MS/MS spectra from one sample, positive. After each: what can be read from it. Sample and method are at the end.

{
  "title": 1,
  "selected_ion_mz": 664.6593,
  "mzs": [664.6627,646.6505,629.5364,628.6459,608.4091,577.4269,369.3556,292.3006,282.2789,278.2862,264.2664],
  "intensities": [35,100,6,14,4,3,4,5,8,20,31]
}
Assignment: C43H86NO3+; most likely C43H85NO3 as [M+H]+. No structure assigned. Likely class: Sphingolipids. This scan alone may not settle the call. (p = 0.90). Observed at 543 s.
Annotated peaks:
  664.6627 precursor
  646.6505 C43H84NO2+ (H2O lost)
  292.3006 C20H38N+
  282.2789 C18H36NO+
  278.2862 C19H36N+

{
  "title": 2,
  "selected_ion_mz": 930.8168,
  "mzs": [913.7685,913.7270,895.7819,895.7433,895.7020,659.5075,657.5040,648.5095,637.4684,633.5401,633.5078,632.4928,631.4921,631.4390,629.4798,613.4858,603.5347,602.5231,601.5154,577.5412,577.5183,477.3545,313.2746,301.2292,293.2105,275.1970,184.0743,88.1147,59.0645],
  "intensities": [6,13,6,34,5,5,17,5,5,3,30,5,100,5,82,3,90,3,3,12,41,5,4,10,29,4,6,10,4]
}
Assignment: Ion formula probably C58H108NO7+. Observed at 544 s.
Annotated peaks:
  895.7819 C58H103O6+ (H2O + NH3 lost)
  633.5078 C39H69O6+
  631.4921 C39H67O6+
  603.5347 C39H71O4+
  577.5183 C37H69O4+
  477.3545 C36H45+
  313.2746 C19H37O3+
  293.2105 C18H29O3+

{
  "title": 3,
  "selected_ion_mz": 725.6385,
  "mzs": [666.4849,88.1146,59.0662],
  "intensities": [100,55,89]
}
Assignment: Ion formula probably C43H85N2O6+. This ion alone may not settle the call. Observed at 548 s.

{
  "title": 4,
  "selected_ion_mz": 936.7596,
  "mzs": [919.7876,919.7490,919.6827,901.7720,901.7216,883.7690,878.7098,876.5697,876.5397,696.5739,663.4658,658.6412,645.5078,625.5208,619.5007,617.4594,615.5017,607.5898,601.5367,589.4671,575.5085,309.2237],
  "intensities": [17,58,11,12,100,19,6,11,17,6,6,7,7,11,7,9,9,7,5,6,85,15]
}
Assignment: Composition C57H103NNaO7+; not identified further. This ion alone may not settle the call. Observed at 549 s.

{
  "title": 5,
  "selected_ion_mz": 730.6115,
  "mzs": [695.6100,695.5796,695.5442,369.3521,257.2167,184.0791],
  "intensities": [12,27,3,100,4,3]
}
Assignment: Probably CE 22:6;O, C49H76O3, as [M+NH4]+. (p = 0.73). Observed at 550 s.
Annotated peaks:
  695.5796 C49H75O2+ (H2O + NH3 lost)
  369.3521 C27H45+

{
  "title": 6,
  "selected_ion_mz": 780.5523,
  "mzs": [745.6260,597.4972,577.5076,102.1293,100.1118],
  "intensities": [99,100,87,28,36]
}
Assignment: Ion formula probably C44H79NO8P+. This scan alone may not settle the call. Observed at 551 s.

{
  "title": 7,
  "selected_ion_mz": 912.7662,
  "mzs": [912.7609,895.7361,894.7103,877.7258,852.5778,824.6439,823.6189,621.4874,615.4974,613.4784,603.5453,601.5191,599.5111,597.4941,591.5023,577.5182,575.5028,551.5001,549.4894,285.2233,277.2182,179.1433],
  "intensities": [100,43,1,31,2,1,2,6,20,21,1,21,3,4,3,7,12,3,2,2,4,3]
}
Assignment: Ion formula probably C57H102NO7+. Observed at 552 s.
Annotated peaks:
  912.7609 precursor
  895.7361 C57H99O7+ (NH3 lost)
  877.7258 C57H97O6+ (H2O + NH3 lost)
  615.4974 C39H67O5+
  601.5191 C39H69O4+
  577.5182 C37H69O4+
  575.5028 C37H67O4+
  285.2233 C20H29O+
  277.2182 C18H29O2+
  179.1433 C12H19O+

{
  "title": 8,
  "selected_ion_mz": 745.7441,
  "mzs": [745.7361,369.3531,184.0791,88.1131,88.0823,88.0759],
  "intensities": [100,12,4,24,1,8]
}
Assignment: By mass alone: 88.1131 C5H14N+, 88.0759 C4H10NO+. No confident formula. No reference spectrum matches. Observed at 554 s.

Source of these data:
Study design: Rats selectively bred for low (LCR) or high (HCR) running capacity were sampled at rest or after 10 minutes of exercise. Mitochondria isolated from gastrocnemius muscle were profiled by lipidomics-style LC-MS. The design compares exercise versus rest and the two lines.
Run type: pooled QC
Method: positive mode
Title: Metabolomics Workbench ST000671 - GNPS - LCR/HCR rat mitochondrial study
